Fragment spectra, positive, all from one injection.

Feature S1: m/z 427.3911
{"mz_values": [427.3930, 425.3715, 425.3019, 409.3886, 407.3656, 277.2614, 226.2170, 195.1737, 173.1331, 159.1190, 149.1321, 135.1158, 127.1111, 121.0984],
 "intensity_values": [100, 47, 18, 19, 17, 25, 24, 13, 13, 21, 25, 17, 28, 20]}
Ion formula C30H51O+; adduct and structure open. A better scan would help confirm this. Retention 8.7 min.

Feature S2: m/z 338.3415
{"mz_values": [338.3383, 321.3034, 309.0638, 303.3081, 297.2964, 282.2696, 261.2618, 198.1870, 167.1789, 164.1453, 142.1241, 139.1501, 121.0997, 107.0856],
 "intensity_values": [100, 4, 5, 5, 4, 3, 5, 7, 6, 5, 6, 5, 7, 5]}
Best ion formula, uncertain: C22H44NO+. Retention 8.8 min.

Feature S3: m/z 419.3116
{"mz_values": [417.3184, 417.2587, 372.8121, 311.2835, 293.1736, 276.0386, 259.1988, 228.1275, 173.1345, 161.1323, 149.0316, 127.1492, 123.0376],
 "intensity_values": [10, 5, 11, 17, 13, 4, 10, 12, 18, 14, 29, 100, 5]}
Ion C26H43O4+, likely [M+H]+ of C26H42O4; structure open. Likely class: Benzene and substituted derivatives. A better scan would help confirm this. Retention 8.8 min.
Structure candidates for C26H42O4 [M+H]+, most likely first: Diisononyl phthalate, CC(C)CCCCCCOC(=O)c1ccccc1C(=O)OCCCCCCC(C)C, p=0.14; Octyl decyl phthalate, CCCCCCCCCCOC(=O)c1ccccc1C(=O)OCCCCCCCC, p=0.03; bis(3,4,4-trimethylhexyl) benzene-1,2-dicarboxylate, CCC(C)(C)C(C)CCOC(=O)c1ccccc1C(=O)OCCC(C)C(C)(C)CC, p=0.03; not listed, p=0.80
Peaks: m/z 293.1736 C17H25O4+; m/z 161.1323 C12H17+; m/z 127.1492 C9H19+

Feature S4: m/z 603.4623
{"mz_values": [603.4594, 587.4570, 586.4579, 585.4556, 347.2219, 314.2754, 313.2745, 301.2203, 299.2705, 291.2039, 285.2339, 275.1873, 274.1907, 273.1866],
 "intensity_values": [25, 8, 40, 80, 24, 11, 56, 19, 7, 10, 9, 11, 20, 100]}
Best ion formula, uncertain: C37H63O6+. A better scan would help confirm this. Retention 8.8 min.
Peaks: m/z 603.4594 precursor; m/z 347.2219 C21H31O4+; m/z 313.2745 C19H37O3+; m/z 299.2705 C22H35+; m/z 273.1866 C18H25O2+

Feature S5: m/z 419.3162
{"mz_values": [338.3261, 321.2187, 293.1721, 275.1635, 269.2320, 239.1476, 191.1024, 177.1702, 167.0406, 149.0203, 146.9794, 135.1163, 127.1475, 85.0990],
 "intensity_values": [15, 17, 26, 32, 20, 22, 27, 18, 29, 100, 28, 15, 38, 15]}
Ion formula C26H43O4+; adduct and structure open. A better scan would help confirm this. Much of the strong signal is not assigned to this ion. Retention 8.8 min.

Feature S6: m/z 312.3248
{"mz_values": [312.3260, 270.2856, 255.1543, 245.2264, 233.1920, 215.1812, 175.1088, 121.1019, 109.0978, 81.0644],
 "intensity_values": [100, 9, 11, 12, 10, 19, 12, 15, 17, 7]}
Best ion formula, uncertain: C20H42NO+. A better scan would help confirm this. Retention 8.9 min.

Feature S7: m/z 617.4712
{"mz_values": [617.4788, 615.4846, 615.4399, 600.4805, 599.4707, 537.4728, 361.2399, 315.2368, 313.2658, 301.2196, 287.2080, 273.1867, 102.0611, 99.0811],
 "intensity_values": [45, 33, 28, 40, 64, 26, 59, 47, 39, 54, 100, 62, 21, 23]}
Best ion formula, uncertain: C38H65O6+. A better scan would help confirm this. Much of the strong signal is not assigned to this ion. Retention 8.9 min.

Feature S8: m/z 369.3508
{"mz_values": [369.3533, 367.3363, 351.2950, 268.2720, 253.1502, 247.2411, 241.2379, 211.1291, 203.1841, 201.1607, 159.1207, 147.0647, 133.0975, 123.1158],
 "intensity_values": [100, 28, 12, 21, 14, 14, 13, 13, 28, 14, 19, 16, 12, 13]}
Best ion formula, uncertain: C27H45+. Retention 9.0 min.

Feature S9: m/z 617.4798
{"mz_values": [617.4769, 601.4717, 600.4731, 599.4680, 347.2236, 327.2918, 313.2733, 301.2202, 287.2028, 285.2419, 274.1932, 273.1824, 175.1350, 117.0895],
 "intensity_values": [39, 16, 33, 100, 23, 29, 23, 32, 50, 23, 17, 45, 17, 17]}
Best ion formula, uncertain: C38H65O6+. Retention 9.0 min.
Peaks: m/z 617.4769 precursor; m/z 599.4680 C38H63O5+; m/z 347.2236 C21H31O4+; m/z 313.2733 C19H37O3+; m/z 285.2419 C17H33O3+; m/z 273.1824 C18H25O2+; m/z 117.0895 C6H13O2+

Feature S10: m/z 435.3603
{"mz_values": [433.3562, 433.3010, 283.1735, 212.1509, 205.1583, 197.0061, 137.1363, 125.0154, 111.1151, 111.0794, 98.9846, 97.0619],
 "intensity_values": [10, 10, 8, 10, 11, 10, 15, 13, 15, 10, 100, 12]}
Best ion formula, uncertain: C24H52O4P+. Likely class: Organic phosphoric acids and derivatives. Retention 9.0 min.
Structure candidates for C24H51O4P [M+H]+, most likely first: Tris(2-ethylhexyl)phosphate, CCCCC(CC)COP(=O)(OCC(CC)CCCC)OCC(CC)CCCC, p=0.43; not listed, p=0.57
Peaks: m/z 205.1583 C14H21O+; m/z 111.0794 C7H11O+; m/z 98.9846 H4O4P+

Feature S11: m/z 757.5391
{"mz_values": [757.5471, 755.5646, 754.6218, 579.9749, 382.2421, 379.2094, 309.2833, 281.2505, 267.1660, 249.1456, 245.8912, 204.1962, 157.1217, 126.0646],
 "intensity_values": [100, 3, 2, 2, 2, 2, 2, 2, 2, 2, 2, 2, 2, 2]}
Best ion formula, uncertain: C40H78NaO11+. This ion alone may not settle the call. Retention 9.1 min.

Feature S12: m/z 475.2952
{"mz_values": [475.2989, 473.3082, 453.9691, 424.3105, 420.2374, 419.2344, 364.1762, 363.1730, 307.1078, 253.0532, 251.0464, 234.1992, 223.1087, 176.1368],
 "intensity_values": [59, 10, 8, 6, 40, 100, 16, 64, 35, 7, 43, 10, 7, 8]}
Ion C28H44O4P+, likely [M+H]+ of C28H43O4P; structure open. Likely class: Organic phosphoric acids and derivatives. Retention 9.1 min.
Peaks: m/z 475.2989 precursor; m/z 419.2344 C24H36O4P+; m/z 363.1730 C20H28O4P+; m/z 307.1078 C16H20O4P+; m/z 251.0464 C12H12O4P+; m/z 223.1087 C9H20O4P+

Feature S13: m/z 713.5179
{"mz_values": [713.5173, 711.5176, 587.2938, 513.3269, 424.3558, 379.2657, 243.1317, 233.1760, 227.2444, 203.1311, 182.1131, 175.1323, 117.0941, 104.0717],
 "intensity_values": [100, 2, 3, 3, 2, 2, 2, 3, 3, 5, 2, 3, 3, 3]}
Best ion formula, uncertain: C38H74NaO10+. This ion alone may not settle the call. Retention 9.1 min.

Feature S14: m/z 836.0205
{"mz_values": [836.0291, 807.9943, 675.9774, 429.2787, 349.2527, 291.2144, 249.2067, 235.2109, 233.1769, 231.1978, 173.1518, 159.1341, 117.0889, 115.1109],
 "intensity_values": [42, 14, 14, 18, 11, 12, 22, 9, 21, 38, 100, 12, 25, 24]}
Precursor loses C2H4 to 807.9943. No formula scored well. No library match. Retention 9.1 min.

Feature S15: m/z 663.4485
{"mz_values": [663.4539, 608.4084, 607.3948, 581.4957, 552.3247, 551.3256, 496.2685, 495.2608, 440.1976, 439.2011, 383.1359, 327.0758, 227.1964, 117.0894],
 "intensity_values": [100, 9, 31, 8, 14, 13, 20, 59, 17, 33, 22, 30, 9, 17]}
Ion formula C42H64O4P+; adduct and structure open. A better scan would help confirm this. Retention 9.1 min.

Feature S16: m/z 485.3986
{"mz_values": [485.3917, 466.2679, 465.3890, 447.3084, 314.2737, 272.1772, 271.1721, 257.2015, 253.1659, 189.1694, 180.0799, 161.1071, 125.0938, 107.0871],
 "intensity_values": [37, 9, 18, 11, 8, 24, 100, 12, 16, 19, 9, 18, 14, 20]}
Best ion formula, uncertain: C30H54NaO3+. This ion alone may not settle the call. Much of the strong signal is not assigned to this ion. Retention 9.1 min.

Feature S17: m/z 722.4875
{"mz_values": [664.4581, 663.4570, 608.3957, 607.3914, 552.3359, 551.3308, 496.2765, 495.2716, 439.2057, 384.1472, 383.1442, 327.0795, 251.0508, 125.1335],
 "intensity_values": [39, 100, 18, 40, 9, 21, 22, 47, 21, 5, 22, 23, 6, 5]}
Best ion formula, uncertain: C44H69NO5P+. Retention 9.1 min.
Peaks: m/z 663.4570 C42H64O4P+; m/z 607.3914 C38H56O4P+; m/z 551.3308 C34H48O4P+; m/z 439.2057 C26H32O4P+; m/z 125.1335 C9H17+

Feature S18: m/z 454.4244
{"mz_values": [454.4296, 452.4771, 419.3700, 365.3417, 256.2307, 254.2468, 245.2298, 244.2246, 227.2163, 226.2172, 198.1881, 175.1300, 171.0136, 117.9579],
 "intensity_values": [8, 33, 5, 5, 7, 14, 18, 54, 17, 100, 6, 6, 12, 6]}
Best ion formula, uncertain: C28H56NO3+. A better scan would help confirm this. Much of the strong signal is not assigned to this ion. Retention 9.2 min.

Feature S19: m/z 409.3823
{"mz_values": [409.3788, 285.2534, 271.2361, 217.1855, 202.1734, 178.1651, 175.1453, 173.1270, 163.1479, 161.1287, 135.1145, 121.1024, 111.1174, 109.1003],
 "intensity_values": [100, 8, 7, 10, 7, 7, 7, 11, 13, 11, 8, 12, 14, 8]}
Best ion formula, uncertain: C30H49+. Retention 9.2 min.

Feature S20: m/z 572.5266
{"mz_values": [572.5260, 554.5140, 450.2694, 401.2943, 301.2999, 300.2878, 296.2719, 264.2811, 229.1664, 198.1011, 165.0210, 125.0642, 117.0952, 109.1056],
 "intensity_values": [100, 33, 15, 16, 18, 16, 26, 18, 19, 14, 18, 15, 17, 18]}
Best ion formula, uncertain: C34H70NO5+. A better scan would help confirm this. Retention 9.2 min.

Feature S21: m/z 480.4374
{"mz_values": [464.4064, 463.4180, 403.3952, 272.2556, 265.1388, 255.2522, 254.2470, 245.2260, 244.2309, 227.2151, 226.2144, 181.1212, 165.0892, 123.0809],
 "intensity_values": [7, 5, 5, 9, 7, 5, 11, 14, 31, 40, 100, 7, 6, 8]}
Best ion formula, uncertain: C30H58NO3+. A better scan would help confirm this. Retention 9.3 min.
Peaks: m/z 464.4064 C29H54NO3+; m/z 403.3952 C28H51O+; m/z 254.2470 C16H32NO+; m/z 245.2260 C18H29+; m/z 226.2144 C14H28NO+; m/z 181.1212 C11H17O2+; m/z 123.0809 C8H11O+

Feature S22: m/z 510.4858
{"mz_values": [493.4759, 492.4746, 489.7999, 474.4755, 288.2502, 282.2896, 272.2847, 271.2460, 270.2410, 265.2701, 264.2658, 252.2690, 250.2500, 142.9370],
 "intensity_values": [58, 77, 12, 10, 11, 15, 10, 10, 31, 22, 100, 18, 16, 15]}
Ion formula C32H64NO3+; adduct and structure open. Much of the strong signal is not assigned to this ion. Retention 9.4 min.

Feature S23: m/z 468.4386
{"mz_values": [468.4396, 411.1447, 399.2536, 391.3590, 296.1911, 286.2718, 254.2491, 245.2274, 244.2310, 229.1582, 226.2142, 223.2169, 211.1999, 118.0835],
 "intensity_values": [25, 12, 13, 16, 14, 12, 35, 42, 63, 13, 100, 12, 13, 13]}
Best ion formula, uncertain: C29H58NO3+. A better scan would help confirm this. Much of the strong signal is not assigned to this ion. Retention 9.4 min.

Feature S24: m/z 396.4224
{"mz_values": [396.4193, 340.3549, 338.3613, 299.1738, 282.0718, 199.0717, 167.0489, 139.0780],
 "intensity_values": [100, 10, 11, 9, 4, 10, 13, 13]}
Best ion formula, uncertain: C26H54NO+. A better scan would help confirm this. Retention 9.5 min.

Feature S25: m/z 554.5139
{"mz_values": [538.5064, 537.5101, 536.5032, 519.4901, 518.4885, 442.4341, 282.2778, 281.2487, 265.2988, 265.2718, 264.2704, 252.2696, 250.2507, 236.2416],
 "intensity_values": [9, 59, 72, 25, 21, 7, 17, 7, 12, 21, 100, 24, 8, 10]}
Ion formula C34H68NO4+; adduct and structure open. A better scan would help confirm this. Retention 9.5 min.
Peaks: m/z 536.5032 C34H66NO3+; m/z 518.4885 C34H64NO2+; m/z 282.2778 C18H36NO+; m/z 281.2487 C18H33O2+; m/z 252.2696 C17H34N+; m/z 250.2507 C17H32N+

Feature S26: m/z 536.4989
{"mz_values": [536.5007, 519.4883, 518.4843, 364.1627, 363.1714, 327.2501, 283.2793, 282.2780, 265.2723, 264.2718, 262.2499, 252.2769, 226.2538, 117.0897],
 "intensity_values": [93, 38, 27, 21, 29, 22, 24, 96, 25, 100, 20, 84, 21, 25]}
Best ion formula, uncertain: C34H66NO3+. Much of the strong signal is not assigned to this ion. Retention 9.5 min.

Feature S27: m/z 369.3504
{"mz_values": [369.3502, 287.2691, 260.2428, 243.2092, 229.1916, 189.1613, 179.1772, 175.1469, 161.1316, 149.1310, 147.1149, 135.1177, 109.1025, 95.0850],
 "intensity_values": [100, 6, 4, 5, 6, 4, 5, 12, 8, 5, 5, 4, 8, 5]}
Ion formula C27H45+; adduct and structure open. Retention 9.6 min.

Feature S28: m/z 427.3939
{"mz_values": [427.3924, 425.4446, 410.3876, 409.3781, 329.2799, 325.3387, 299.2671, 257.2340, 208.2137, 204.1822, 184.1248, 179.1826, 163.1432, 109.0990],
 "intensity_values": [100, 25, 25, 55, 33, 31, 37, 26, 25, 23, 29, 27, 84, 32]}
Best ion formula, uncertain: C30H51O+. Retention 9.6 min.

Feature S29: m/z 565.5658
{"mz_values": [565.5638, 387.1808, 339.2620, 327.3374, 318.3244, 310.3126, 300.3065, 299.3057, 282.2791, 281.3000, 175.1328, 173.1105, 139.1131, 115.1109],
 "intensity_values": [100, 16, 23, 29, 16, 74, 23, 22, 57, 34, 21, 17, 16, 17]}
Best ion formula, uncertain: C36H73N2O2+. Retention 9.7 min.

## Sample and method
Organism or sample type: Homo sapiens
Acquired on: maXis
Preparation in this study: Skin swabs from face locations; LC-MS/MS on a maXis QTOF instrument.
Sample metadata: material: facial skin swab; treatment: Colgate facial cleanser; time: day 14, 4 hours after use
Title: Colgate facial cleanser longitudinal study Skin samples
